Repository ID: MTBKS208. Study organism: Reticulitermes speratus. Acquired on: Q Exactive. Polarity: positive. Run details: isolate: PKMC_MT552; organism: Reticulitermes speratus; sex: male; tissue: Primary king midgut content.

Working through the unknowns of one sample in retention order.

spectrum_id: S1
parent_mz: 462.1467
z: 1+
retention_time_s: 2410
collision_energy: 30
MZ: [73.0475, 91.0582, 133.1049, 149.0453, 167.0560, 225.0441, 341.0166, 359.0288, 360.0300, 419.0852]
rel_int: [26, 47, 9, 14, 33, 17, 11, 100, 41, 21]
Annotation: Likely siloxane background ion.

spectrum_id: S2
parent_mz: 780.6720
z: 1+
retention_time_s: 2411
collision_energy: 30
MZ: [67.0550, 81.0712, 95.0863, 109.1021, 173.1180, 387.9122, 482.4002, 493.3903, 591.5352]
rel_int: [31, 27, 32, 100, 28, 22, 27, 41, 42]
annotation: ["C5H7+", null, "C7H11+", "C8H13+", "C9H17O3+", null, null, "C30H53O5+", "C38H71O4+ loss of C9H19NO3"]
Annotation: Best ion formula, uncertain: C47H90NO7+.

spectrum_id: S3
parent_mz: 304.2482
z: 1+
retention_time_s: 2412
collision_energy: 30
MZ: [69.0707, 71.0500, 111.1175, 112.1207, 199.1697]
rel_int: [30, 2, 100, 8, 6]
annotation: ["C5H9+", null, "C8H15+ loss of C8H19NO4", null, "C12H23O2+ loss of C4H11NO2"]
Annotation: [M+NH4]+ of C16H30O4, probably 2,2,4-Trimethyl-1,3-pentadienol diisobutyrate, CC(C)C(=O)OCC(C)(C)C(OC(=O)C(C)C)C(C)C. Likely class: Carboxylic acids and derivatives.
Chance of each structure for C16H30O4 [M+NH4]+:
  2,2,4-Trimethyl-1,3-pentadienol diisobutyrate, CC(C)C(=O)OCC(C)(C)C(OC(=O)C(C)C)C(C)C: 0.87
  (3-butanoyloxy-2,2,4-trimethylpentyl) butanoate, CCCC(=O)OCC(C)(C)C(OC(=O)CCC)C(C)C: 0.04
  none of these: 0.09

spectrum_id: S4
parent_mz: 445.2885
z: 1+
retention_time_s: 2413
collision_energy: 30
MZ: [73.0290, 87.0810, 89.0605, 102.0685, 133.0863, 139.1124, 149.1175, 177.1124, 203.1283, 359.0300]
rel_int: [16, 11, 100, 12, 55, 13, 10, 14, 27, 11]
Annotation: Formula: undetermined. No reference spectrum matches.

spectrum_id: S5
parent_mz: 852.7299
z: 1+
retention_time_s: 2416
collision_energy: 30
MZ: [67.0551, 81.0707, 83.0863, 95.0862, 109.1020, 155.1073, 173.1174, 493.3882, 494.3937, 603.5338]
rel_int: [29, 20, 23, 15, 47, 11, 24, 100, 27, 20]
annotation: ["C5H7+", "C6H9+", "C6H11+", "C7H11+", "C8H13+", "C9H15O2+", "C9H17O3+", null, null, null]
Annotation: Best ion formula, uncertain: C51H98NO8+.

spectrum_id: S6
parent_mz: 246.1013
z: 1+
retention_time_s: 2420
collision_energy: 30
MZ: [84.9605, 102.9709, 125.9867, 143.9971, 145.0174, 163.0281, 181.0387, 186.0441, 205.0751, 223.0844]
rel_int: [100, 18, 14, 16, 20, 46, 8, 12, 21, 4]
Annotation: Reads as calcium adduct ion (CaC9H20NO4+).

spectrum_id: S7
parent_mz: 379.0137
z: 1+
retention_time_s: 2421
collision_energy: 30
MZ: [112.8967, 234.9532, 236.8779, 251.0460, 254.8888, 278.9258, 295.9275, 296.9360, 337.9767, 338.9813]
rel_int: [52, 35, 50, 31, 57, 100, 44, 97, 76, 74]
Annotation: Likely inorganic or metal-containing ion.

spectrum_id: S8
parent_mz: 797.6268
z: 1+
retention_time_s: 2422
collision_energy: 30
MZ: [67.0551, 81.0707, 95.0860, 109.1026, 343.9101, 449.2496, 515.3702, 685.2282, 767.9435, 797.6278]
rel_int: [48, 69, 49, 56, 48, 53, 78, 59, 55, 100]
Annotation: The ion is C48H86NaO7+. This ion alone may not settle the call.

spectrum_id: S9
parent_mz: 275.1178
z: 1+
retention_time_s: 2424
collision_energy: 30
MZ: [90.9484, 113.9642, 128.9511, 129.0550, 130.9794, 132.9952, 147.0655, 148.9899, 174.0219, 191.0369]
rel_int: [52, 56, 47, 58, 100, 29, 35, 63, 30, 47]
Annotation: Reads as iron adduct ion (FeC11H25NO3+).

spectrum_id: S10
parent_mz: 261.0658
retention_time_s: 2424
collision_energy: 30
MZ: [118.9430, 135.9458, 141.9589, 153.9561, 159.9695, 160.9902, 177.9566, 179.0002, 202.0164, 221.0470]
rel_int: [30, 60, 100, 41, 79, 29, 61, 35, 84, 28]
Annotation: Reads as iron adduct ion (FeC9H19NO4+).

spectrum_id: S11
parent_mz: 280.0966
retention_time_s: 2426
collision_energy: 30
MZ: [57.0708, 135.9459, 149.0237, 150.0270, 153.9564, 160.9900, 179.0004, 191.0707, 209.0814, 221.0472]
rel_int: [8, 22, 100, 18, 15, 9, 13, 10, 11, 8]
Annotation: Ranked ion formulas (unconfirmed): C17H14NO3+, score 0.27. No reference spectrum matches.

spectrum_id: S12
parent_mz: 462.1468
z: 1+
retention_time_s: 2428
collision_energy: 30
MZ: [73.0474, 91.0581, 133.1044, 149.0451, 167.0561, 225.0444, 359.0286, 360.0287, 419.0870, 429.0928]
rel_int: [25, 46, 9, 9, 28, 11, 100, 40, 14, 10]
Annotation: Likely siloxane background ion.

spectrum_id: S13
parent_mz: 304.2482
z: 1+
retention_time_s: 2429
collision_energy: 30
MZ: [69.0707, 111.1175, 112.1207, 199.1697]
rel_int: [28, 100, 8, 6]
annotation: ["C5H9+", "C8H15+ loss of C8H19NO4", null, "C12H23O2+ loss of C4H11NO2"]
Annotation: [M+NH4]+ of C16H30O4, probably 2,2,4-Trimethyl-1,3-pentadienol diisobutyrate, CC(C)C(=O)OCC(C)(C)C(OC(=O)C(C)C)C(C)C. Likely class: Carboxylic acids and derivatives.
Chance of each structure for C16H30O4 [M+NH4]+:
  2,2,4-Trimethyl-1,3-pentadienol diisobutyrate, CC(C)C(=O)OCC(C)(C)C(OC(=O)C(C)C)C(C)C: 0.87
  (3-butanoyloxy-2,2,4-trimethylpentyl) butanoate, CCCC(=O)OCC(C)(C)C(OC(=O)CCC)C(C)C: 0.04
  none of these: 0.09

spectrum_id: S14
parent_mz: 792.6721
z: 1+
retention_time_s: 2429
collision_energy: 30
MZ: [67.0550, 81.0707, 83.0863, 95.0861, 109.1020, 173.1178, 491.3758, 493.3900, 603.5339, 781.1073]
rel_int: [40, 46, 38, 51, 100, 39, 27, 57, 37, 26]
annotation: ["C5H7+", "C6H9+", "C6H11+", "C7H11+", "C8H13+", "C9H17O3+", "C30H51O5+", "C30H53O5+", null, null]
Annotation: Best ion formula, uncertain: C48H90NO7+.

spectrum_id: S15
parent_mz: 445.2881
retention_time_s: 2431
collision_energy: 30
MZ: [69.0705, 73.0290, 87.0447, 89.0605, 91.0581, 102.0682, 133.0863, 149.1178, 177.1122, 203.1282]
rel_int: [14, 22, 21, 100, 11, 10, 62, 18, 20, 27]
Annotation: Formula: undetermined. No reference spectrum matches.
